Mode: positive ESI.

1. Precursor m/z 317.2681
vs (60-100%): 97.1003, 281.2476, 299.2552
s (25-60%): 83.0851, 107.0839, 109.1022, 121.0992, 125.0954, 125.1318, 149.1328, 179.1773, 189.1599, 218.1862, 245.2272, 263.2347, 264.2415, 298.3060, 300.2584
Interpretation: Precursor loses 2 H2O to 281.2476, 3 H2O to 263.2347. Fragments: 281.2476 C18H33O2+, 245.2272 C18H29+, 97.1003 C7H13+. The ion is C18H37O4+. Retention time: 5.8 min.

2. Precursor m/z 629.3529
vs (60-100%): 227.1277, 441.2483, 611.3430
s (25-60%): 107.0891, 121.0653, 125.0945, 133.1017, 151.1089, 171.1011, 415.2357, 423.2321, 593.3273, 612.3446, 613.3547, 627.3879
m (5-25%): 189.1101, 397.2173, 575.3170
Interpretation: Precursor loses H2O to 611.3430. Fragments with one fitting formula: 133.1017 C10H13+, 121.0653 C8H9O+. Formula candidates: C31H50N4NaO8+, score 0.14. Retention time: 5.9 min.

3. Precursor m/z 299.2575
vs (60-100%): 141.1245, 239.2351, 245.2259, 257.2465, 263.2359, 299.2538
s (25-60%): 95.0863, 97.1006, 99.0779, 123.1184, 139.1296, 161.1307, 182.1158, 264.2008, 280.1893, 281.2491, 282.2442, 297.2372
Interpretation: Precursor loses 2 H2O to 263.2359, C2H2O to 257.2465, 3 H2O to 245.2259, C2H4O2 to 239.2351. Ion formula probably C18H35O3+. Retention time: 5.8 min.

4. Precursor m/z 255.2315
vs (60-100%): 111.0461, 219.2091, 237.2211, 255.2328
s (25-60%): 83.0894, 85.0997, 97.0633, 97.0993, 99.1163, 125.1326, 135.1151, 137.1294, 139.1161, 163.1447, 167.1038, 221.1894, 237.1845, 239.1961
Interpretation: Precursor loses H2O to 237.2211, 2 H2O to 219.2091. The ion is C16H31O2+. This scan alone may not settle the call. Much of the strong signal is not assigned to this ion. Retention time: 6.0 min.

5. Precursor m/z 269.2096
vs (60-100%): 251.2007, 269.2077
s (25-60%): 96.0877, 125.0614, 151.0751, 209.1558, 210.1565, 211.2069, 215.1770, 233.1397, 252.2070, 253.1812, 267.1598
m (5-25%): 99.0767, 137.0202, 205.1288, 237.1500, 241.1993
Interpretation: Precursor loses 3 H2O to 215.1770. Retention time: 6.0 min.

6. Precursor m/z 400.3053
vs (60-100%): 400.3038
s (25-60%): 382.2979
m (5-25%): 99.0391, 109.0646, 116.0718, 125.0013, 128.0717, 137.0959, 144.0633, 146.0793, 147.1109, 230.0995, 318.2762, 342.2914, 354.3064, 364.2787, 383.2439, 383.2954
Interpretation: Ion formula probably C22H42NO5+. Retention time: 5.8 min.

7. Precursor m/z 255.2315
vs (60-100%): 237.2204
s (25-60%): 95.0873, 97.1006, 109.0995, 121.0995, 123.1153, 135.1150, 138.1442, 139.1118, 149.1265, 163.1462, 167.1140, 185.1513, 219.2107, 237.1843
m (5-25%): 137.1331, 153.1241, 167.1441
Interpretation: Precursor loses H2O to 237.2204, 2 H2O to 219.2107. The ion is C16H31O2+. Much of the strong signal is not assigned to this ion. Retention time: 6.0 min.

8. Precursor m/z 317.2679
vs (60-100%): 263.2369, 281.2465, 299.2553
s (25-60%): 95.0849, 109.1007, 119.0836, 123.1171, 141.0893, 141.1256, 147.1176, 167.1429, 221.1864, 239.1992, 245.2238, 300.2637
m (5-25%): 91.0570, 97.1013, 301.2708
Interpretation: Precursor loses 2 H2O to 281.2465, 3 H2O to 263.2369. Assigned ions: 281.2465 C18H33O2+, 263.2369 C18H31O+, 109.1007 C8H13+. Ion formula probably C18H37O4+. Retention time: 5.9 min.

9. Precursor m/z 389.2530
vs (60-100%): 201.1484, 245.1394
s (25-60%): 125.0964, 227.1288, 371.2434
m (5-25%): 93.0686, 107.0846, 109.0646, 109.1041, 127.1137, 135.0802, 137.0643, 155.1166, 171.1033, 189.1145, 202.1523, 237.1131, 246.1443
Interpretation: Precursor loses H2O to 371.2434. Ion formula probably C20H37O7+. This scan alone may not settle the call. Confidence 0.76. Retention time: 5.8 min.
Chance of each structure for C20H36O7 [M+H]+: Scleroketide B, CCCCCCCC(=O)OC1C(C)OC(C)(C(O)C(C)C(=O)O)C(O)C1C 0.21; CCCCOC(=O)C(C)CC(C)(CC)C(=O)OCC(O)COC(=O)CCC 0.07; CCCCC(O)C=CCOC1C(C)OC(=O)C(C)C(O)C(C)(O)C(O)C1C 0.03; something else 0.69

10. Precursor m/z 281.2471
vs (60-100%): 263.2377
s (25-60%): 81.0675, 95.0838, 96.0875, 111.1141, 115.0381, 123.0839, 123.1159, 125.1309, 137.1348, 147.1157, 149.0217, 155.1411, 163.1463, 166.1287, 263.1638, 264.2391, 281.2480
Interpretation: Ion formula probably C18H33O2+. Much of the strong signal is not assigned to this ion. Retention time: 5.9 min.

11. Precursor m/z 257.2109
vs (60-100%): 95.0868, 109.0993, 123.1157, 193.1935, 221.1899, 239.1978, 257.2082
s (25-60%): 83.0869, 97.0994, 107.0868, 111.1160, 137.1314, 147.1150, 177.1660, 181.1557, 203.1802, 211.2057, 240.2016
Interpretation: Precursor loses 2 H2O to 221.1899, CH2O2 to 211.2057, CH2O2 + H2O to 193.1935. The ion is C15H29O3+. This scan alone may not settle the call. Retention time: 6.0 min.

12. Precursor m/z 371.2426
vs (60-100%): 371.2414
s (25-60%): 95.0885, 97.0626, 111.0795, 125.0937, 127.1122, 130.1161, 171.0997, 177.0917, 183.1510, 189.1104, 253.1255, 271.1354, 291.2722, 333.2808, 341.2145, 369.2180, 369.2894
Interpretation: Ion formula probably C20H35O6+. This scan alone may not settle the call. Much of the strong signal is not assigned to this ion. Retention time: 5.8 min.

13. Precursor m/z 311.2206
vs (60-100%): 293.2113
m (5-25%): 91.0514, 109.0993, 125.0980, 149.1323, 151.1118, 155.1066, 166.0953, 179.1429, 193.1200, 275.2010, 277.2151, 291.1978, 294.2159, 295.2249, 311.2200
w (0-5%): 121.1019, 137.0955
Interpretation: Peaks explained: 293.2113 C18H29O3+, 275.2010 C18H27O2+, 155.1066 C9H15O2+, 151.1118 C10H15O+. Ion formula probably C18H31O4+. Confidence 0.57. Retention time: 6.0 min.

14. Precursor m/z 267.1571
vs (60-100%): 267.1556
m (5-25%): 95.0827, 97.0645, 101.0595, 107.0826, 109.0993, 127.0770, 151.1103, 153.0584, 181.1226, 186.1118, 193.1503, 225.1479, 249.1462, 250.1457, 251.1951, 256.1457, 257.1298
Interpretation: Precursor loses H2O to 249.1462. Ion formula probably C13H24NaO4+. This spectrum alone may not be enough to confirm it. Retention time: 5.8 min.

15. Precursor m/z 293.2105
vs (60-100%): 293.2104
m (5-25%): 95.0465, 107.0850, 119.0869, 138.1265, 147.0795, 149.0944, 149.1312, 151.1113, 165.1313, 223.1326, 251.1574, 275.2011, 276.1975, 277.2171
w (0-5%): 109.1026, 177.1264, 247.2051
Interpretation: Precursor loses CH2O2 to 247.2051. The ion is C18H29O3+. Retention time: 5.9 min.

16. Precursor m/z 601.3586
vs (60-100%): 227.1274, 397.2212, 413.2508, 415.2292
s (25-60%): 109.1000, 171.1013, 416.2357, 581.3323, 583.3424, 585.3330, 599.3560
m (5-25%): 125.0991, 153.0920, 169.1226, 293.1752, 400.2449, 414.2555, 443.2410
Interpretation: Peaks explained: 397.2212 C21H33O7+, 227.1274 C12H19O4+. Ion formula probably C31H53O11+. Retention time: 6.0 min.

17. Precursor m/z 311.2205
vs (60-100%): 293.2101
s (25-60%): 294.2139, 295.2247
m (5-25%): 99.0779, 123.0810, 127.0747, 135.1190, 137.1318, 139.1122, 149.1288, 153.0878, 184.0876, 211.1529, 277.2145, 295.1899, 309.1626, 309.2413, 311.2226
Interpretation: Precursor loses H2O to 293.2101. The ion is C18H31O4+. This scan alone may not settle the call. Confidence 0.94. Retention time: 5.8 min.

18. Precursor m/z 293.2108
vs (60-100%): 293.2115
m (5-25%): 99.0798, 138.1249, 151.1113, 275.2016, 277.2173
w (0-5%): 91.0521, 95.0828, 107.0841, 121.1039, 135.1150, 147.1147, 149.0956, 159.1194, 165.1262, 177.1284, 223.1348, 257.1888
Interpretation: Precursor loses 2 H2O to 257.1888. The ion is C18H29O3+. Retention time: 6.0 min.

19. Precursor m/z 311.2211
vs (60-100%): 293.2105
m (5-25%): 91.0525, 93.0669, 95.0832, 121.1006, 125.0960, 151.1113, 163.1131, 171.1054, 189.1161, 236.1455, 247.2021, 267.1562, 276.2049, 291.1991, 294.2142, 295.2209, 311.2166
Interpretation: Precursor loses H2O to 293.2105. C18H31O4+; most likely C18H30O4 as [M+H]+. No structure assigned. Confidence 0.82. Retention time: 5.9 min.

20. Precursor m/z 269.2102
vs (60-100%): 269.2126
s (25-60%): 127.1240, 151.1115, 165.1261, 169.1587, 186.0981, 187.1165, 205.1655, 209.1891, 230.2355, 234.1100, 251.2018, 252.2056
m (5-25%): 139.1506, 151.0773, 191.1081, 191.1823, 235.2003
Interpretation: Precursor loses C2H4O2 to 209.1891. The ion is C16H29O3+. This scan alone may not settle the call. Much of the strong signal is not assigned to this ion. Retention time: 5.9 min.

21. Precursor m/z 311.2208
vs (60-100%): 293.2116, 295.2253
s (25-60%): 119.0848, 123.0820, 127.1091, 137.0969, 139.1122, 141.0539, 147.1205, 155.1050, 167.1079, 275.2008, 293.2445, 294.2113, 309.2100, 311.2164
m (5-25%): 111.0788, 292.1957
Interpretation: Fragments with one fitting formula: 139.1122 C9H15O+, 137.0969 C9H13O+, 119.0848 C9H11+. Retention time: 5.9 min.

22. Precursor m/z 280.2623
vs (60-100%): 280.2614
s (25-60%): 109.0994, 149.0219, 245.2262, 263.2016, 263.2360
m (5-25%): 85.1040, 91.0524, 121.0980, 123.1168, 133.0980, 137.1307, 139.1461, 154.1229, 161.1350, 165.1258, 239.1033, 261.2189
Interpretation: Precursor loses NH3 to 263.2360. The ion is C18H34NO+. This scan alone may not settle the call. Retention time: 6.0 min.

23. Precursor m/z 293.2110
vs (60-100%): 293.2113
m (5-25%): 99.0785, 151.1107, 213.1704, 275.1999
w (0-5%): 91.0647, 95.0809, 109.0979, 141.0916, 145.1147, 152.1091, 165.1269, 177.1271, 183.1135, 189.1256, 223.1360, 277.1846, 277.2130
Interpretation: Precursor loses H2O to 275.1999. C18H29O3+; most likely C18H28O3 as [M+H]+. No structure assigned. Retention time: 6.0 min.

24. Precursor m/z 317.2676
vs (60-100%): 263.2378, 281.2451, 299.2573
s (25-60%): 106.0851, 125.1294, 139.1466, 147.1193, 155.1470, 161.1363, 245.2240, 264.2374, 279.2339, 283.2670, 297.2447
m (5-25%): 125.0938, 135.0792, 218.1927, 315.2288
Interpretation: Precursor loses H2O to 299.2573, 2 H2O to 281.2451. The ion is C18H37O4+. This scan alone may not settle the call. Retention time: 5.8 min.

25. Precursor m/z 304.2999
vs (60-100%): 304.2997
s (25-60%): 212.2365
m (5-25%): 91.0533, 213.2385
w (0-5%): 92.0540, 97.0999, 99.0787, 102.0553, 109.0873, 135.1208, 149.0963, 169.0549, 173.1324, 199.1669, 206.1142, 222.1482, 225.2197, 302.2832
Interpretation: [M]+ of C21H38N; a weak lead is Benzododecinium, CCCCCCCCCCCC[N+](C)(C)Cc1ccccc1 or something close to it. Confidence 0.62. Retention time: 6.0 min.
Chance of each structure for C21H38N [M]+: Benzododecinium, CCCCCCCCCCCC[N+](C)(C)Cc1ccccc1 0.62; benzyl-decyl-diethylazanium, CCCCCCCCCC[N+](CC)(CC)Cc1ccccc1 0.05; something else 0.33

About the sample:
Listed for the study as a whole: Homo sapiens, environmental samples
Acquired on: maXis
Preparation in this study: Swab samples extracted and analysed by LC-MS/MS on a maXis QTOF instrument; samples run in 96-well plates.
Material: house wall surface
Study: Amazon skin and environmental samples
Repository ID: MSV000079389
